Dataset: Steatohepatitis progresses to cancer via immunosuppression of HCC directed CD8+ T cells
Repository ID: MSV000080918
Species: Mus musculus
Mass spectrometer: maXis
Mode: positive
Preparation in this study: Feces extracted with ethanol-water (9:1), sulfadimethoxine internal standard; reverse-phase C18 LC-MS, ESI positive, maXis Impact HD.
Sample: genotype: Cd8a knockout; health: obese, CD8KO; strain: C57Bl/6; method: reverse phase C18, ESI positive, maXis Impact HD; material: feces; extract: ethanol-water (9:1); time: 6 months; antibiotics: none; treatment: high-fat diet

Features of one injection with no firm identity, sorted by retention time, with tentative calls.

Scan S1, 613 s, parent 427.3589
427.358:60[C29H47O2+ (precursor)] 425.289:26 399.331:7[C27H43O2+] 381.283:7 371.298:11[C25H39O2+] 360.118:6 350.075:8 331.274:7 275.194:8 237.148:6 219.138:6[C14H19O2+] 217.128:14 174.062:6 171.110:8 165.092:100[C10H13O2+] 163.081:8 161.131:12 159.117:8[C12H15+] 140.992:6 135.083:8[C9H11O+] 121.106:8 119.086:7[C9H11+]
What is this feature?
Ion formula probably C29H47O2+.
Candidates for C29H46O2 [M+H]+, with the chance of each: CC(C)=CCCC(C)=CCCC(C)CCCC1(C)CCc2c(C)c(O)c(C)c(C)c2O1 15%; CC(C)=CCCC(C)=CCCC(C)=CCCC(C)CCc1c(C)c(O)c(C)c(C)c1O 5%; other 80%

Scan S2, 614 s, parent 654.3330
654.334:4[C33H54NO8P2+ (precursor)] 652.439:3 651.463:7 651.420:5 651.363:4 639.311:6 638.313:35 637.306:100[C33H51O8P2+] 583.247:3 582.244:15 581.242:54[C29H43O8P2+] 526.186:4 525.177:13 469.119:5[C21H27O8P2+] 394.095:3 393.090:17[C15H23O8P2+] 337.027:22 307.263:3 277.216:3 217.118:5 147.119:4 118.086:6
What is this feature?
Ion formula probably C33H54NO8P2+. This spectrum alone may not be enough to confirm it.
Candidates for C33H50O8P2 [M+NH4]+, with the chance of each: CC(C)(C)c1ccc(OP2(=O)OCC3(CO2)COP(=O)(Oc2ccc(C(C)(C)C)cc2C(C)(C)C)OC3)c(C(C)(C)C)c1 25%; other 75%

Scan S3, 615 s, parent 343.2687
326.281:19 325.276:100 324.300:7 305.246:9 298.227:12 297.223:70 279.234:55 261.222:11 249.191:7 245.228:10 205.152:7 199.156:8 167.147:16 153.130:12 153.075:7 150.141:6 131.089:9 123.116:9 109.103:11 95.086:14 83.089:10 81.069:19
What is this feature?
By mass alone: 153.130 C10H17O+, 109.103 C8H13+.

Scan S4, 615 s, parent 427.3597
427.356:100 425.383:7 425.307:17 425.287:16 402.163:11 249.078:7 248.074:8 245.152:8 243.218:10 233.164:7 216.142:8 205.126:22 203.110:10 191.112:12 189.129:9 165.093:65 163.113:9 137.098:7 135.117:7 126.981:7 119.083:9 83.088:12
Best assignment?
Ion formula probably C29H47O2+.

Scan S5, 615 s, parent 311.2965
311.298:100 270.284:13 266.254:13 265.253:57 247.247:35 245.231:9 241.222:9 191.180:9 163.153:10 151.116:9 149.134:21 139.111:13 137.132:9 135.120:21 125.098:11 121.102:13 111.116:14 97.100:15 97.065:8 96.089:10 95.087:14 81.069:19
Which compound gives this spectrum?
Ion C20H39O2+, likely [M+H]+ of C20H38O2; structure open.

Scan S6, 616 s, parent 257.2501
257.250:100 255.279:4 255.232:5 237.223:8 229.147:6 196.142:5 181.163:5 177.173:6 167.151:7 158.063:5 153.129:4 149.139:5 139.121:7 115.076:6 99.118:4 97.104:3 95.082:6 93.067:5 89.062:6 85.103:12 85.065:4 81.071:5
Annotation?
The ion is C16H33O2+. This scan alone may not settle the call.

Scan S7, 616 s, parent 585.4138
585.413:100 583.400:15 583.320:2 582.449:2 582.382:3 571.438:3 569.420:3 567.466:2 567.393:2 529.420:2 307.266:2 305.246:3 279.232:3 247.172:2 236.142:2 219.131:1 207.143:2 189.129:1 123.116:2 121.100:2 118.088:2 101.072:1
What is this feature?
By mass alone: 118.088 C5H12NO2+, 101.072 C4H9N2O+. Formula candidates: C31H57N2O8+ (66% of fragment height).

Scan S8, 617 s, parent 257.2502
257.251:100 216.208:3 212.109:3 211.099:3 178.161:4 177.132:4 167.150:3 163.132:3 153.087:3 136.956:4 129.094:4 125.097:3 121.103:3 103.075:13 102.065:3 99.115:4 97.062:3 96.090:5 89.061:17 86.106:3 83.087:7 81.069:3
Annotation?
Ion formula probably C16H33O2+.

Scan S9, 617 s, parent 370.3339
370.335:42[C22H44NO3+ (precursor)] 368.284:6 352.333:9 335.293:4 325.330:5 325.286:5 324.332:15 323.189:4 268.299:4 245.230:5 215.177:5 199.161:3 192.184:4 191.188:6 177.175:5 133.106:8 132.103:100[C6H14NO2+] 118.086:5[C5H12NO2+] 87.100:5 86.096:66[C5H12N+] 85.101:7[C6H13+] 81.069:4[C6H9+]
Identity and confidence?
The ion is C22H44NO3+. This scan alone may not settle the call.

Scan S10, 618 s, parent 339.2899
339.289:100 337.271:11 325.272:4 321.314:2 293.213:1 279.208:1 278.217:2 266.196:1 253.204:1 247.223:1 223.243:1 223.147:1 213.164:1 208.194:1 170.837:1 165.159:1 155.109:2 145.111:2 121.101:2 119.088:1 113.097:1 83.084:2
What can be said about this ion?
The ion is C21H39O3+. This scan alone may not settle the call.

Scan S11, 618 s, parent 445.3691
445.370:59[C29H49O3+ (precursor)] 443.356:8 443.314:23 429.348:7 428.363:11 427.357:59[C29H47O2+] 387.330:7[C26H43O2+] 231.145:4 219.141:7[C14H19O2+] 217.125:4[C14H17O2+] 205.122:12[C13H17O2+] 203.110:7 191.107:12[C12H15O2+] 179.072:12[C10H11O3+] 177.099:6 166.096:12 165.093:100[C10H13O2+] 163.113:6[C11H15O+] 159.118:6[C12H15+] 149.099:7 111.118:5[C8H15+] 83.085:8[C6H11+]
Identity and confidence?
Ion C29H49O3+, likely [M+H]+ of C29H48O3; structure open. Likely class: Prenol lipids.
Candidates for C29H48O3 [M+H]+, with the chance of each: Cc1c(C)c2c(c(C)c1O)CC(=O)C(C)(CCCC(C)CCCC(C)CCCC(C)C)O2 4%; Cc1c(C)c2c(c(C)c1O)CCC(C)(CCCC(C)CCCC(C)CCCC(C)C=O)O2 (in silico) 3%; Cc1c(C)c2c(c(C)c1O)CCC(C)(CCCC(C)CCCC(C)CCCC1(C)CO1)O2 (in silico) 3%; other 90%

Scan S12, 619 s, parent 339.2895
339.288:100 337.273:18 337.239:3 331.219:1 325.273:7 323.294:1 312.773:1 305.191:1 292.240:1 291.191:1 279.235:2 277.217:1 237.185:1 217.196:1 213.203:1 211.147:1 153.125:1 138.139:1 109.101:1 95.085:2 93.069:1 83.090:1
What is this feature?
Ion formula probably C21H39O3+. This scan alone may not settle the call.

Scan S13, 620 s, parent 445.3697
445.370:31[C29H49O3+ (precursor)] 443.318:22 429.365:8 429.341:6[C28H45O3+] 428.362:19 427.360:58[C29H47O2+] 387.322:8 231.142:7 205.122:18[C13H17O2+] 191.109:11[C12H15O2+] 189.129:7[C13H17O+] 177.096:10 166.096:10 165.093:100[C10H13O2+] 163.115:10 149.096:10[C10H13O+] 137.098:6[C9H13O+] 118.086:8 111.116:7[C8H15+] 97.099:6 95.086:8[C7H11+] 81.072:6[C6H9+]
Annotation?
Ion C29H49O3+, likely [M+H]+ of C29H48O3; structure open. Likely class: Prenol lipids.
Candidates for C29H48O3 [M+H]+, with the chance of each: Cc1c(C)c2c(c(C)c1O)CC(=O)C(C)(CCCC(C)CCCC(C)CCCC(C)C)O2 4%; Cc1c(C)c2c(c(C)c1O)CCC(C)(CCCC(C)CCCC(C)CCCC(C)C=O)O2 (in silico) 3%; Cc1c(C)c2c(c(C)c1O)CCC(C)(CCCC(C)CCCC(C)CCCC1(C)CO1)O2 (in silico) 3%; other 90%

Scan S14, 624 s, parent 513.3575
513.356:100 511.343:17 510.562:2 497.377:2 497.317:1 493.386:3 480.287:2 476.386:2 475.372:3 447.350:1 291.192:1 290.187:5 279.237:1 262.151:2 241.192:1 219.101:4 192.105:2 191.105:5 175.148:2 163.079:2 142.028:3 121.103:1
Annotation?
Ion formula probably C30H50NaO5+.

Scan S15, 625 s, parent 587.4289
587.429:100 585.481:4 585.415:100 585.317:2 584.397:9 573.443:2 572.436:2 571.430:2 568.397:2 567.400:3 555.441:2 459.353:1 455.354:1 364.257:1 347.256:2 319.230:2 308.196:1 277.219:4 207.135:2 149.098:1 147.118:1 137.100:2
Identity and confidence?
Ion C34H60NaO6+, likely [M+Na]+ of C34H60O6; structure open.

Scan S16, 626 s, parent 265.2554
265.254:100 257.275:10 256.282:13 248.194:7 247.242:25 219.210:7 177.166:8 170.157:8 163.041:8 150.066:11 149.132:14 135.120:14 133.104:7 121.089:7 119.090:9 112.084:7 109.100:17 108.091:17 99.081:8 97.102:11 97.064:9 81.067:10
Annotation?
Ion formula probably C18H33O+.

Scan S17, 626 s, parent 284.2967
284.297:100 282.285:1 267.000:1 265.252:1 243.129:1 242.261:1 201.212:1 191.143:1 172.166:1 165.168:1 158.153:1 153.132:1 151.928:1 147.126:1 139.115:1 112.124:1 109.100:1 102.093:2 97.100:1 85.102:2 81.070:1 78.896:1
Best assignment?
Ion formula probably C18H38NO+.

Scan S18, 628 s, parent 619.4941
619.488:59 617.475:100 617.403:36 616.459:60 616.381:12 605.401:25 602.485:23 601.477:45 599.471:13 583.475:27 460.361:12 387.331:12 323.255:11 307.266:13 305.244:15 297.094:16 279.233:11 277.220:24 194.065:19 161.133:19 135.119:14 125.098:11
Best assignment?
Losses from the precursor: 2 H2O to 583.475. By mass alone: 135.119 C10H15+, 125.098 C8H13O+.

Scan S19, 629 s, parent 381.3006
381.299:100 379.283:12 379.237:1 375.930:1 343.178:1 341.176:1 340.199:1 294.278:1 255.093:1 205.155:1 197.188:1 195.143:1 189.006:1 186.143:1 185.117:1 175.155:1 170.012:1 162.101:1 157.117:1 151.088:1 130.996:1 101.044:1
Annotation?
Ion formula probably C21H42NaO4+. This scan alone may not settle the call.

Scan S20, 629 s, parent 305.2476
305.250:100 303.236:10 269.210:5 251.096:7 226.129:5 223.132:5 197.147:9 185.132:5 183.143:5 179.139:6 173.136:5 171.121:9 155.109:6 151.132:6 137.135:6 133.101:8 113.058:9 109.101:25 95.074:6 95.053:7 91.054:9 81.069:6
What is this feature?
The ion is C18H34NaO2+. Another ion of the same compound would help confirm this.

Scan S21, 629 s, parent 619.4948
619.494:88[C38H67O6+ (precursor)] 617.560:14 617.476:100 617.406:27 616.465:46 605.399:30 602.487:19 601.487:61[C38H65O5+] 599.471:18 584.483:12 583.475:29[C38H63O4+] 487.379:12[C31H51O4+] 323.259:17[C20H35O3+] 307.265:13[C20H35O2+] 305.251:29[C20H33O2+] 279.233:12[C18H31O2+] 277.217:30[C18H29O2+] 259.208:13[C18H27O+] 149.097:12[C10H13O+] 121.102:17[C9H13+] 95.086:16[C7H11+] 81.070:13[C6H9+]
Identity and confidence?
Ion formula probably C38H67O6+.

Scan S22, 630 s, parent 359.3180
357.284:28 342.300:14 341.308:100[C21H41O3+] 325.290:12 313.223:25 268.274:13 267.271:68[C18H35O+] 249.261:9[C18H33+] 245.236:15 211.155:12 151.150:10[C11H19+] 137.136:11 123.115:10 111.115:11 109.104:14 99.118:11[C7H15+] 97.100:13[C7H13+] 97.065:13[C6H9O+] 95.087:15[C7H11+] 85.101:32[C6H13+] 83.081:8 76.039:13
What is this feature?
Ion C21H43O4+, likely [M+H]+ of C21H42O4; structure open. Likely class: Glycerolipids.
